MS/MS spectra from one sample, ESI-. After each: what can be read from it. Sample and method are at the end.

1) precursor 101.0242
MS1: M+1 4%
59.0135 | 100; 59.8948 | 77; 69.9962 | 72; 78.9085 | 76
Ion formula C4H5O3-; adduct and structure open. A better scan would help confirm this. Much of the strong signal is not assigned to this ion. Retention time: 14.6 min. Energy setting: 35.

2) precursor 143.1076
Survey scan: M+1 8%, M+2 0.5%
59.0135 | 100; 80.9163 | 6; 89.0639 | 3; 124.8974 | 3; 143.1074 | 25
C8H15O2-; most likely C8H16O2 as [M-H]-. No structure assigned. Retention time: 14.6 min. Energy setting: 35.
Possible structures for C8H16O2 [M-H]- (probability): 0.25 Hexyl acetate, CCCCCCOC(C)=O; 0.75 not listed
Peak assignments: 59.0135 C2H3O2- loss of C6H12; 143.1074 C8H15O2- precursor

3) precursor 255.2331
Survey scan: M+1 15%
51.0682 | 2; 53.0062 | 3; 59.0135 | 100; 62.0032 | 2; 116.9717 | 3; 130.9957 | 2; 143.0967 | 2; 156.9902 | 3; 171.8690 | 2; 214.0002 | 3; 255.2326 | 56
C16H31O2-; most likely C16H32O2 as [M-H]-. No structure assigned. A better scan would help confirm this. Retention time: 14.6 min. Energy setting: 35.
Possible structures for C16H32O2 [M-H]- (probability): 0.22 Tetradecyl acetate, CCCCCCCCCCCCCCOC(C)=O; 0.03 tetradecan-2-yl acetate, CCCCCCCCCCCCC(C)OC(C)=O; 0.75 not listed
Peak assignments: 59.0135 C2H3O2-; 255.2326 C16H31O2- precursor

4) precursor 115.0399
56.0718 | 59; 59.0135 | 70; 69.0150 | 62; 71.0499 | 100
Ion formula probably C5H7O3-. The spectrum may be mixed. Retention time: 14.7 min. Energy setting: 35.
Possible structures for C5H8O3 [M-H]- (probability): 0.25 5-oxopentanoate, O=CCCCC(=O)O; 0.05 4-hydroxypent-2-enoic acid, CC(O)C=CC(=O)O; 0.70 not listed
Peak assignments: 59.0135 C2H3O2- loss of C3H4O; 71.0499 C4H7O- loss of CO2

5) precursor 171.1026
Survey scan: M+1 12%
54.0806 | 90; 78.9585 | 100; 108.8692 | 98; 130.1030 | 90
Ion formula probably C9H15O3-. A better scan would help confirm this. Much of the strong signal is not assigned to this ion. Retention time: 14.7 min. Energy setting: 35.

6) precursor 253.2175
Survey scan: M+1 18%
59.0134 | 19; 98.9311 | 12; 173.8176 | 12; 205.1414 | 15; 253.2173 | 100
Ion formula probably C16H29O2-. Retention time: 14.7 min. Energy setting: 35.

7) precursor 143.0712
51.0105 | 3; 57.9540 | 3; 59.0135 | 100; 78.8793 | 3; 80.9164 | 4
C7H11O3-; most likely C7H12O3 as [M-H]-. No structure assigned. The spectrum may be mixed. Retention time: 14.7 min. Energy setting: 35.
Peak assignments: 59.0135 C2H3O2- loss of C5H8O

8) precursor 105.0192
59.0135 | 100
Ion formula probably C3H5O4-. Retention time: 14.7 min. Energy setting: 35.
Peak assignments: 59.0135 C2H3O2- loss of CH2O2

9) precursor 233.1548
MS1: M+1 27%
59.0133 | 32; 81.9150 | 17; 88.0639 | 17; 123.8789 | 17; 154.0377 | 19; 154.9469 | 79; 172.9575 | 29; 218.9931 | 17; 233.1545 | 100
Ion formula probably C15H21O2-. A better scan would help confirm this. Much of the strong signal is not assigned to this ion. Retention time: 14.7 min. Energy setting: 35.

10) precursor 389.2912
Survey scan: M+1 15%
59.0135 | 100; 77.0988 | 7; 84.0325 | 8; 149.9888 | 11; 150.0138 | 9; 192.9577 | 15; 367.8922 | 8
Ion formula probably C21H41O6-. Retention time: 14.7 min. Energy setting: 35.
Peak assignments: 59.0135 C2H3O2-

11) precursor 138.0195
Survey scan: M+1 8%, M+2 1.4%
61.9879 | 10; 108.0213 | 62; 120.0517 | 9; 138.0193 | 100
Ion formula probably C6H4NO3-. Retention time: 14.7 min. Energy setting: 35.

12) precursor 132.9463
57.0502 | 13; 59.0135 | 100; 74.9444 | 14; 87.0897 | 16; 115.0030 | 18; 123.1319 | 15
Formula: undetermined. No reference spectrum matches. Retention time: 14.7 min. Energy setting: 35.

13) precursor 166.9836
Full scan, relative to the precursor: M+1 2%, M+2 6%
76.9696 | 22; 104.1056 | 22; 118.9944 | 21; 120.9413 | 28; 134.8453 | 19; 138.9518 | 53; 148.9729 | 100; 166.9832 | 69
Reads as inorganic or metal-containing ion. Retention time: 14.7 min. Energy setting: 35.

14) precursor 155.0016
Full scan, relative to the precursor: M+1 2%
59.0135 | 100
Ion formula probably C3H7O5S-. This spectrum alone may not be enough to confirm it. Retention time: 14.7 min. Energy setting: 35.
Possible structures for C3H8O5S [M-H]- (probability): 0.45 LLQ, O=S(=O)(O)CC(O)CO; 0.03 2,2-dihydroxypropane-1-sulfonic acid, CC(O)(O)CS(=O)(=O)O; 0.52 not listed
Peak assignments: 59.0135 C2H3O2- loss of CH4O3S

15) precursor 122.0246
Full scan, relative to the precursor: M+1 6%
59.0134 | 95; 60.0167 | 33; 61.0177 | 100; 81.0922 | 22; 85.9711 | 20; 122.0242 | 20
Ion formula probably C6H4NO2-. A better scan would help confirm this. Retention time: 14.7 min. Energy setting: 35.

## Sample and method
Organism or sample type: Vibrio cholerae
Mass spectrometer: Thermo Fusion Orbitrap
Run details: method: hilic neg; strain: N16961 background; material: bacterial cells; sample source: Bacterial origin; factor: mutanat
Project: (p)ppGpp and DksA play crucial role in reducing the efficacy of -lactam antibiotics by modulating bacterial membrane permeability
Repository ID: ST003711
